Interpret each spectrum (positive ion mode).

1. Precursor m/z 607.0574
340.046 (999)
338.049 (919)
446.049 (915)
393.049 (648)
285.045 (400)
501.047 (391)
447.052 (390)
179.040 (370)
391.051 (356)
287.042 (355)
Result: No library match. Tentative formulas, best first: C17H25N2O18P2+ (92% of fragment height). Retention 0.4 min.

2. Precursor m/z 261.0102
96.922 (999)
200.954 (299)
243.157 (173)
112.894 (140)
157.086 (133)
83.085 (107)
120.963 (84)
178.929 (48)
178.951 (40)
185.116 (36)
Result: Reads as inorganic or metal-containing ion. (p = 0.80). Retention 0.4 min.

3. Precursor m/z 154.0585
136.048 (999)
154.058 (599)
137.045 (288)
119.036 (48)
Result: C4H9N3NaO2+; most likely C4H9N3O2 as [M+Na]+. No structure assigned. Class: Carboxylic acids and derivatives. (p = 0.79). Retention 0.4 min.
Structure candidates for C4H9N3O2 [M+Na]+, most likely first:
Creatine, CN(CC(=O)O)C(=N)N: 32%
3-Guanidinopropionic acid, NC(N)=NCCC(=O)O: 4%
none of these: 64%
Peak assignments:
136.048 C4H7N3NaO+ loss of H2O
154.058 C4H9N3NaO2+ (precursor)

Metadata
Sample origin: Homo sapiens
Method: positive mode
Material: postmortem serum
Clinical group: Sudden Infant Death Syndrome
Dataset: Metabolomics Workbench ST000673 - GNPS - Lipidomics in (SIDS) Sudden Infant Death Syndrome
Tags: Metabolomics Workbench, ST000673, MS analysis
